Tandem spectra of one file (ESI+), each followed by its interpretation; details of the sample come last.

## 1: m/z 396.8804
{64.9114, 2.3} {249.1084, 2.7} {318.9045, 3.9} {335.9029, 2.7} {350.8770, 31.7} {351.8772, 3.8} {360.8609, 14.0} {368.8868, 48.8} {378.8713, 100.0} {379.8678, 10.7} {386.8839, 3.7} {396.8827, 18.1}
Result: Reads as inorganic or metal-containing ion. Estimated probability 0.80. Elutes at 1.8 min.

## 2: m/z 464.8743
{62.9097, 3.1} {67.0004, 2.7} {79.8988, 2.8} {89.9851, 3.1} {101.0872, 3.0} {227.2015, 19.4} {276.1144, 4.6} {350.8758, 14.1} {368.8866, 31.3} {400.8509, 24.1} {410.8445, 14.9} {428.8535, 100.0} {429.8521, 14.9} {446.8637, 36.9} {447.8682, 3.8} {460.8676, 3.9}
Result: Reads as inorganic or metal-containing ion. Estimated probability 0.80. Elutes at 1.8 min.

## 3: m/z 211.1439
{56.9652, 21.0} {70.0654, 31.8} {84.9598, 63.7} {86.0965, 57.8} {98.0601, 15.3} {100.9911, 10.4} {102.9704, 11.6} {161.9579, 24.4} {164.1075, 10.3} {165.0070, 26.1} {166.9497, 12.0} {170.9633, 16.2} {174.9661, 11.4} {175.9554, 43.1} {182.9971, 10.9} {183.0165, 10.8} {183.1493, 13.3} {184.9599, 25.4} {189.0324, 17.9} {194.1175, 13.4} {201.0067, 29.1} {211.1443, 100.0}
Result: Best ion formula, uncertain: C11H19N2O2+. A better scan would help confirm this. Much of the strong signal is not assigned to this ion. Elutes at 1.8 min.

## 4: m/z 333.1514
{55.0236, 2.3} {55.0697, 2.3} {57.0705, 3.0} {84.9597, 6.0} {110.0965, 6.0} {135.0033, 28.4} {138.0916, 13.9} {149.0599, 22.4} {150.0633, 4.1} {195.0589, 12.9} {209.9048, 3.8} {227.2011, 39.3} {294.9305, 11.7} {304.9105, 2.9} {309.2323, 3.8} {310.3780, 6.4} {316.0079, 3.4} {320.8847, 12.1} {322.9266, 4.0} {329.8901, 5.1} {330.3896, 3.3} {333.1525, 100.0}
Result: Fragments with one fitting formula: 110.0965 C7H12N+, 57.0705 C4H9+. Formula: undetermined. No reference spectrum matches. Elutes at 1.8 min.

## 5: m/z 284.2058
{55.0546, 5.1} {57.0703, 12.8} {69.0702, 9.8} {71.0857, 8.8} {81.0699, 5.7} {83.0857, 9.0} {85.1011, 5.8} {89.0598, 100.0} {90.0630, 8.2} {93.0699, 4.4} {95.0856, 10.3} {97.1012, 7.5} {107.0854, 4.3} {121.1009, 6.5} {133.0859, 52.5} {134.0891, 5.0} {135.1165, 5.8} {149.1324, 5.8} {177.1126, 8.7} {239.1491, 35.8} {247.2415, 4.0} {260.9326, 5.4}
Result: Likely formula C12H26O6 ([M+NH4]+, ion C12H30NO6+). Estimated probability 0.84. Elutes at 1.8 min.
Fragment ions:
- 55.0546 C4H7+
- 57.0703 C4H9+
- 69.0702 C5H9+
- 71.0857 C5H11+
- 81.0699 C6H9+
- 83.0857 C6H11+
- 85.1011 C6H13+
- 89.0598 C4H9O2+
- 93.0699 C7H9+
- 95.0856 C7H11+
- 97.1012 C7H13+
- 107.0854 C8H11+
- 121.1009 C9H13+
- 133.0859 C6H13O3+
- 135.1165 C10H15+
- 149.1324 C11H17+
- 239.1491 C10H23O6+ loss of C2H7N

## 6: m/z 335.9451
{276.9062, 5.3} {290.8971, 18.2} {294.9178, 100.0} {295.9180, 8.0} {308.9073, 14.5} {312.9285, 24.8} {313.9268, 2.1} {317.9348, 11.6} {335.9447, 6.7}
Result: Reads as inorganic or metal-containing ion. Estimated probability 0.80. Elutes at 1.8 min.

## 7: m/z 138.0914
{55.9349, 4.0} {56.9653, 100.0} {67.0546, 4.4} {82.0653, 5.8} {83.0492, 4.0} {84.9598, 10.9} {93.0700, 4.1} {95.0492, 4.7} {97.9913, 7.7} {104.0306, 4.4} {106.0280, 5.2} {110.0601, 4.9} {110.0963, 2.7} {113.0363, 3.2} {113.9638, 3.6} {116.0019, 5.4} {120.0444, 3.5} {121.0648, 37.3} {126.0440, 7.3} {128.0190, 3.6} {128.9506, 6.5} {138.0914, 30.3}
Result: Composition C8H12NO+; not identified further. Much of the strong signal is not assigned to this ion. Elutes at 1.8 min.

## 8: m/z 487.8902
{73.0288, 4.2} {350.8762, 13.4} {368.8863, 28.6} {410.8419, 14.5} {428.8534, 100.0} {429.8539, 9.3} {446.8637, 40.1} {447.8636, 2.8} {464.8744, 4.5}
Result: Reads as inorganic or metal-containing ion. Estimated probability 0.80. Elutes at 1.8 min.

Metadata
MS platform: Q Exactive
Study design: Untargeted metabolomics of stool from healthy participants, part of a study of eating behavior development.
Run type: blank
Method: C18 RP-UHPLC, Q Exactive, positive mode
Data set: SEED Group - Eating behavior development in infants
